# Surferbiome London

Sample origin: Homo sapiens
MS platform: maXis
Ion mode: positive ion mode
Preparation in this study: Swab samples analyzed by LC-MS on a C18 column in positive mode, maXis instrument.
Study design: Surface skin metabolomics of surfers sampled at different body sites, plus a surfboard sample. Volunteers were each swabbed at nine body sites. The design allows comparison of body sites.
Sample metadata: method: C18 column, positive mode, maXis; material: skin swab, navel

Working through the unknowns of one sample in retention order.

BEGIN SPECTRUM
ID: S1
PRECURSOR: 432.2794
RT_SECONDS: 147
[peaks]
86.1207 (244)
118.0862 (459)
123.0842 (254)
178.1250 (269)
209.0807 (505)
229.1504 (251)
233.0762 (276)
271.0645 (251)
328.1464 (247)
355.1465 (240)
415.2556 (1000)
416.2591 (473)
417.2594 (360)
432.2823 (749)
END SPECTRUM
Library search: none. Formula: undetermined. Small ions: 118.0862 C5H12NO2+.

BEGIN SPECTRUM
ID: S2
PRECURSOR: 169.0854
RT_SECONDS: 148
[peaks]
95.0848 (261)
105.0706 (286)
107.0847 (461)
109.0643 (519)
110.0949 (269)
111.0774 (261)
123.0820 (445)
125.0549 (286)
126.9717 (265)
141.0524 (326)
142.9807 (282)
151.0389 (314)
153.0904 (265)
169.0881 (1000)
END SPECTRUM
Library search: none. Formula: undetermined. Neutral losses: C2H4 to 141.0524, C2H4O2 to 109.0643, C2H2O3 to 95.0848. Small ions: 107.0847 C8H11+, 95.0848 C7H11+.

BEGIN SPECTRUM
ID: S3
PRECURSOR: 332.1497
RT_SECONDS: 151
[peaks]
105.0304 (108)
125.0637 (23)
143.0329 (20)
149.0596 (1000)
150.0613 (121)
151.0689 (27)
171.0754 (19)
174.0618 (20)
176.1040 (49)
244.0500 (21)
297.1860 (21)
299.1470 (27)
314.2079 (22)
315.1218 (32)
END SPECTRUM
Tentative composition C18H22NO5+. This ion alone may not settle the call.
Peak assignments: 149.0596 = C9H9O2+ loss of C9H13NO3

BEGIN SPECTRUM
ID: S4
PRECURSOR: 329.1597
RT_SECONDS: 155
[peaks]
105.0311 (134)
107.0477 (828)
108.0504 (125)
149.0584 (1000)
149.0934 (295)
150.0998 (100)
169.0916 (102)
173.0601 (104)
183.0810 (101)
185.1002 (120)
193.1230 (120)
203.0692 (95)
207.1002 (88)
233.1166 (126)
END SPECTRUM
Tentatively CC(O)CCc1ccc(OC2OC(CO)C(O)C(O)C2O)cc1 or a related isomer (C16H24O7, [M+H]+).
Candidates for C16H24O7 [M+H]+, with the chance of each: 31% CC(O)CCc1ccc(OC2OC(CO)C(O)C(O)C2O)cc1 | 5% Rhododendrin, CC(CCc1ccc(O)cc1)OC1OC(CO)C(O)C(O)C1O | 64% other
Peak assignments: 233.1166 = C14H17O3+ loss of C2H8O4 | 207.1002 = C12H15O3+ loss of C4H10O4 | 173.0601 = C11H9O2+ loss of C5H16O5 | 149.0584 = C9H9O2+ loss of C7H16O5 | 107.0477 = C7H7O+

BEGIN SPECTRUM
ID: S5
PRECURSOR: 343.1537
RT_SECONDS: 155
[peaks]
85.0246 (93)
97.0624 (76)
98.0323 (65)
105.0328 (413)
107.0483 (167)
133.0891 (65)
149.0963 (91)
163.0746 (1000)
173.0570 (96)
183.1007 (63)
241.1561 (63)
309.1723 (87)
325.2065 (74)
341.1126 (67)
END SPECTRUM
[M+H]+ of C20H22O5; probably Di(propylene glycol) dibenzoate, CC(COCC(C)OC(=O)c1ccccc1)OC(=O)c1ccccc1 or a near isomer. Class: Benzene and substituted derivatives.
Candidates for C20H22O5 [M+H]+, with the chance of each: 43% Di(propylene glycol) dibenzoate, CC(COCC(C)OC(=O)c1ccccc1)OC(=O)c1ccccc1 | 8% 3-(3-benzoyloxypropoxy)propyl benzoate, O=C(OCCCOCCCOC(=O)c1ccccc1)c1ccccc1 | 7% 2-(2-benzoyloxypropoxy)propyl benzoate, CC(COC(=O)c1ccccc1)OCC(C)OC(=O)c1ccccc1 | 3% 3-(2-benzoyloxypropoxy)propyl benzoate, CC(COCCCOC(=O)c1ccccc1)OC(=O)c1ccccc1 | 39% other
Peak assignments: 183.1007 = C10H15O3+ loss of C10H8O2 | 163.0746 = C10H11O2+ loss of C10H12O3 | 149.0963 = C10H13O+ loss of C10H10O4 | 107.0483 = C7H7O+ | 105.0328 = C7H5O+

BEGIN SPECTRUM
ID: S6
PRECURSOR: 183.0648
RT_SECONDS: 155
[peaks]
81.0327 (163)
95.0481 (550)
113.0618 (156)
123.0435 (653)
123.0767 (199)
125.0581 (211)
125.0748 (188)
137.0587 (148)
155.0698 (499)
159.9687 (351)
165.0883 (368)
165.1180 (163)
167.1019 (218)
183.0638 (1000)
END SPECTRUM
The ion is C9H11O4+.

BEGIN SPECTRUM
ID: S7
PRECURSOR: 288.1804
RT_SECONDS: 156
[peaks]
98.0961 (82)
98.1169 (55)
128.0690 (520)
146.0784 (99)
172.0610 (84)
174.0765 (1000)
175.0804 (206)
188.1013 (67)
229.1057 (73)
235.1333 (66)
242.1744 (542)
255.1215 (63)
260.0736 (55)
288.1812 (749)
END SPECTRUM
The ion is C14H26NO5+. A better scan would help confirm this.

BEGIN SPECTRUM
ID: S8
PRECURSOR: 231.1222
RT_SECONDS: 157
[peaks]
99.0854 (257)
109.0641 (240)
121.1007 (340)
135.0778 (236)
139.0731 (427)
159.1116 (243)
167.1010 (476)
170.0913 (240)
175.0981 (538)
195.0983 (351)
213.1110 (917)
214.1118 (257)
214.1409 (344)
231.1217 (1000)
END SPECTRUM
The ion is C11H19O5+. A better scan would help confirm this. Much of the strong signal is not assigned to this ion.

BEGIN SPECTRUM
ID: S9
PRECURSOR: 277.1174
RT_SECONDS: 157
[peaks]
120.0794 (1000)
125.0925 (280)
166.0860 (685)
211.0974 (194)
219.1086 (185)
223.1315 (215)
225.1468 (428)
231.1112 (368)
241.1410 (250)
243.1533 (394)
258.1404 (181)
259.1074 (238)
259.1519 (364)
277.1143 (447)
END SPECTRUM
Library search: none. Formula: undetermined. Neutral losses: CH2O2 to 231.1112.

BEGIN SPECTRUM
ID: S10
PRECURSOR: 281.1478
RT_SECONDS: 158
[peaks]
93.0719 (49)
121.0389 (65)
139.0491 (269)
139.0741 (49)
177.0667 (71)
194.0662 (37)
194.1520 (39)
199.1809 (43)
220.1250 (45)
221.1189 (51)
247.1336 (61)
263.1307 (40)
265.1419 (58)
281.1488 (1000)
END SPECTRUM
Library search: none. Formula: undetermined. Small ions: 139.0491 C6H7N2O2+.

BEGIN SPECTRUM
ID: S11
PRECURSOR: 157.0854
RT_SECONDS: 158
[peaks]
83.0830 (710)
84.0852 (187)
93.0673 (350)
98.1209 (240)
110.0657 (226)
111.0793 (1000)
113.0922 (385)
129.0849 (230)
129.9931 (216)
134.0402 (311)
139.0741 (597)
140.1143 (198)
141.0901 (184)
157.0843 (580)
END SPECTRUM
The ion is C8H13O3+. A better scan would help confirm this. Much of the strong signal is not assigned to this ion.

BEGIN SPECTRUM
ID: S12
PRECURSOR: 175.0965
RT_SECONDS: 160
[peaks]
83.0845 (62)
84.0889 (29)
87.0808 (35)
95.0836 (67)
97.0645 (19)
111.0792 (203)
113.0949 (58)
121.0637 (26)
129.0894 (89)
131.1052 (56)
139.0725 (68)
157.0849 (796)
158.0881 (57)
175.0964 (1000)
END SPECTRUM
Likely Suberic acid, O=C(O)CCCCCCC(=O)O (C8H14O4, [M+H]+). Class: Fatty Acyls.
Candidates for C8H14O4 [M+H]+, with the chance of each: 76% Suberic acid, O=C(O)CCCCCCC(=O)O | 24% other
Peak assignments: 175.0964 = precursor | 157.0849 = C8H13O3+ loss of H2O | 131.1052 = C7H15O2+ loss of CO2 | 113.0949 = C7H13O+ loss of CH2O3 | 111.0792 = C7H11O+ loss of CH2O2 + H2O | 87.0808 = C5H11O+ loss of C3H4O3 | 83.0845 = C6H11+ loss of C2H4O4

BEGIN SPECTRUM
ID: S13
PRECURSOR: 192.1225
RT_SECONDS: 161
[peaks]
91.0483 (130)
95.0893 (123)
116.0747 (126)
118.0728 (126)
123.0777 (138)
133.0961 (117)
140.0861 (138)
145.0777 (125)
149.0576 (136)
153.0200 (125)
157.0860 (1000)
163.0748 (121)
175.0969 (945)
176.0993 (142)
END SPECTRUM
Tentative composition C8H18NO4+.
Candidates for C8H14O4 [M+NH4]+, with the chance of each: 19% Suberic acid, O=C(O)CCCCCCC(=O)O | 81% other
Peak assignments: 175.0969 = C8H15O4+ loss of NH3 | 157.0860 = C8H13O3+ loss of H2O + NH3

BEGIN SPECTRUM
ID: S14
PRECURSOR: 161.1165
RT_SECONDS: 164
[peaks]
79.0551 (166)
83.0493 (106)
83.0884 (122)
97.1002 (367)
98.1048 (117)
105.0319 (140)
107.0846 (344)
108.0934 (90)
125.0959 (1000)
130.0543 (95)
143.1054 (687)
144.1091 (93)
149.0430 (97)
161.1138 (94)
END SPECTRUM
Likely formula C8H16O3 ([M+H]+, ion C8H17O3+). A better scan would help confirm this.
Peak assignments: 143.1054 = C8H15O2+ loss of H2O | 125.0959 = C8H13O+ loss of 2 H2O | 107.0846 = C8H11+ loss of 3 H2O | 97.1002 = C7H13+ loss of CH2O2 + H2O | 83.0493 = C5H7O+ loss of C3H10O2

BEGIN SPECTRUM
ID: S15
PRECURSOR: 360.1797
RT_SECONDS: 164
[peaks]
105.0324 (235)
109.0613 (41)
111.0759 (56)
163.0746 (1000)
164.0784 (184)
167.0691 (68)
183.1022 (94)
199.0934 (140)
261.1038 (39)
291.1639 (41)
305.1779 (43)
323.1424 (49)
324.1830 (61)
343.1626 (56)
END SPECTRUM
Tentative composition C20H26NO5+.
Peak assignments: 167.0691 = C9H11O3+ loss of C11H15NO2 | 163.0746 = C10H11O2+ loss of C10H15NO3 | 105.0324 = C7H5O+

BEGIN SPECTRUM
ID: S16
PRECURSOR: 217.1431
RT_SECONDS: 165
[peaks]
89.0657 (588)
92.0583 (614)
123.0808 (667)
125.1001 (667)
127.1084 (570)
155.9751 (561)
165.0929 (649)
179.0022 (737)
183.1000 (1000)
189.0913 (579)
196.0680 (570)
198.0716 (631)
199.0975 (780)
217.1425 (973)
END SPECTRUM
Tentative composition C11H21O4+. A better scan would help confirm this. Much of the strong signal is not assigned to this ion.

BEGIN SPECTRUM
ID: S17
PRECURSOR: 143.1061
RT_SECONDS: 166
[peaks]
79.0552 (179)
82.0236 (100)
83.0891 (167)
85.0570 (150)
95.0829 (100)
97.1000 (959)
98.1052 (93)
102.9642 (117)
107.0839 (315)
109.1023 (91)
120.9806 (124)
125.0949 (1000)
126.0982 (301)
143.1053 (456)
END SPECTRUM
Likely formula C8H14O2 ([M+H]+, ion C8H15O2+). A better scan would help confirm this.
Candidates for C8H14O2 [M+H]+, with the chance of each: 9% gamma-Octanolactone, CCCCC1CCC(=O)O1 | 4% CCCC1CCCC(=O)O1 | 87% other
Peak assignments: 143.1053 = precursor | 125.0949 = C8H13O+ loss of H2O | 97.1000 = C7H13+ loss of CH2O2

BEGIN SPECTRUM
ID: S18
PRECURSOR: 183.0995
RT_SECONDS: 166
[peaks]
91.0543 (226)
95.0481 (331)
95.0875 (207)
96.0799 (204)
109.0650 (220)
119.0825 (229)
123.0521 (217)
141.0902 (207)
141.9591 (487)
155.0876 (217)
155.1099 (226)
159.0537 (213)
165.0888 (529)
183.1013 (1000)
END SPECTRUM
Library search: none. Formula: undetermined. Neutral losses: H2O to 165.0888, CH2O2 + H2O to 119.0825. Small ions: 109.0650 C7H9O+.

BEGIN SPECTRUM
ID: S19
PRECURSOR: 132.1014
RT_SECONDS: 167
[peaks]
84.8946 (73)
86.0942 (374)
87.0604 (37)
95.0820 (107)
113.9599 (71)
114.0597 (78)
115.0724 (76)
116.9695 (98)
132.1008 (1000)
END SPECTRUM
The ion is C6H14NO2+. A better scan would help confirm this.

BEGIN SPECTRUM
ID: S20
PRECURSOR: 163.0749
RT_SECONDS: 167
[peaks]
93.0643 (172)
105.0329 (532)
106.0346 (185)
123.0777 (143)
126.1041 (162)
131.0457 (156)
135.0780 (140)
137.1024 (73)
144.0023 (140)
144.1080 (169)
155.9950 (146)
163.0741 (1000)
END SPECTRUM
Tentative composition C10H11O2+. A better scan would help confirm this.

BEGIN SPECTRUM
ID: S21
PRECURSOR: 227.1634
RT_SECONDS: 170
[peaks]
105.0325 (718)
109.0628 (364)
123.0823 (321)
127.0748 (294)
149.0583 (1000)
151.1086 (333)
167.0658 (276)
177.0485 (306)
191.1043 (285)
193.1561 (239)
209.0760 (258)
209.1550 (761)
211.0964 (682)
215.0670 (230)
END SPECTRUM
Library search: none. Formula: undetermined.

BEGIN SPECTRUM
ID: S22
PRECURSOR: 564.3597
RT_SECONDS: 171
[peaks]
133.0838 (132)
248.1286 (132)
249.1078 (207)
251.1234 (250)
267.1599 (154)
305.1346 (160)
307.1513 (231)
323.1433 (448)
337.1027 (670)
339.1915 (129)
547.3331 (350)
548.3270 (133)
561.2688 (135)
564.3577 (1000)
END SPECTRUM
The ion is C24H54NO13+. A better scan would help confirm this.

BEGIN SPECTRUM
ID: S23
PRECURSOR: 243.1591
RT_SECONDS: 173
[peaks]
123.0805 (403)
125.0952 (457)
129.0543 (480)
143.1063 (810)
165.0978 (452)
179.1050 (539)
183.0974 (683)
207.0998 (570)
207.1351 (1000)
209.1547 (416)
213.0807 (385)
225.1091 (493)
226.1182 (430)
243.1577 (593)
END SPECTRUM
Tentative composition C13H23O4+. A better scan would help confirm this. Much of the strong signal is not assigned to this ion.

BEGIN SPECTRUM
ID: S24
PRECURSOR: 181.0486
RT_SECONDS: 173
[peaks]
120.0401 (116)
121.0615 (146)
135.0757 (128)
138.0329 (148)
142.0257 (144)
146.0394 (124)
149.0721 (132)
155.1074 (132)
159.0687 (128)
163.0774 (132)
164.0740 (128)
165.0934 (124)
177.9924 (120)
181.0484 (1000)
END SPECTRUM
Tentative composition C9H9O4+. A better scan would help confirm this. Much of the strong signal is not assigned to this ion.

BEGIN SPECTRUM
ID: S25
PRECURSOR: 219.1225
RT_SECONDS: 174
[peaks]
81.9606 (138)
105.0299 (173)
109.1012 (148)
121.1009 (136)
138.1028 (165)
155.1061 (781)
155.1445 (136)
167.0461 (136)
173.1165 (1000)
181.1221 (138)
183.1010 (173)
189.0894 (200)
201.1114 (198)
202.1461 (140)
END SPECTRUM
Tentative composition C10H19O5+.

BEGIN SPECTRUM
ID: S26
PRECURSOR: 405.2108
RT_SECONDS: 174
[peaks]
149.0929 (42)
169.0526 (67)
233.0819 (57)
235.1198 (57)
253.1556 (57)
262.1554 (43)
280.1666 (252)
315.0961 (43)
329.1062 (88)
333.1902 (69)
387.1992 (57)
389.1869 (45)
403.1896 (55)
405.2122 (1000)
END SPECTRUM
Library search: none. Formula: undetermined. Neutral losses: H2O to 387.1992.

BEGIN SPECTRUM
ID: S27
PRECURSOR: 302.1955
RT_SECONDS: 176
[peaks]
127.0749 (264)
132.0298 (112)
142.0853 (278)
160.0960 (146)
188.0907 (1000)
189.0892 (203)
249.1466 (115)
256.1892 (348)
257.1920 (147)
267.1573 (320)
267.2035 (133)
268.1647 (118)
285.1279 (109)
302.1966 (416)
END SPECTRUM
Tentative composition C15H28NO5+.
Peak assignments: 302.1966 = precursor | 268.1647 = C15H24O4+• | 267.1573 = C15H23O4+ loss of H2O + NH3 | 256.1892 = C14H26NO3+ loss of CH2O2 | 249.1466 = C15H21O3+ loss of 2 H2O + NH3 | 189.0892 = C12H13O2+ loss of C3H15NO3 | 188.0907 = C8H14NO4+ loss of C7H14O | 160.0960 = C7H14NO3+ loss of C8H14O2 | 142.0853 = C7H12NO2+ loss of C8H16O3 | 127.0749 = C7H11O2+ loss of C8H17NO3

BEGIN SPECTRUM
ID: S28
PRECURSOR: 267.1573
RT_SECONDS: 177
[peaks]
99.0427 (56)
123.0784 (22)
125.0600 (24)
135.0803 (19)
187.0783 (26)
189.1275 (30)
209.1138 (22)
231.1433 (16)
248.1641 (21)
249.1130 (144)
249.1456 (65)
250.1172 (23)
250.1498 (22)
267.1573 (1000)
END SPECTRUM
Tentative composition C13H24NaO4+.

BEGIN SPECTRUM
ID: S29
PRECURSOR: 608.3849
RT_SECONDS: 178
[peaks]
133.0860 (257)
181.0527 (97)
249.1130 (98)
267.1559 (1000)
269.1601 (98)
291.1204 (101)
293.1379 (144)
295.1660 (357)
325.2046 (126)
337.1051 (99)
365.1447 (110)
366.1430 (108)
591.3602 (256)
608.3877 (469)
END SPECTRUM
The ion is C26H58NO14+. A better scan would help confirm this. Much of the strong signal is not assigned to this ion.
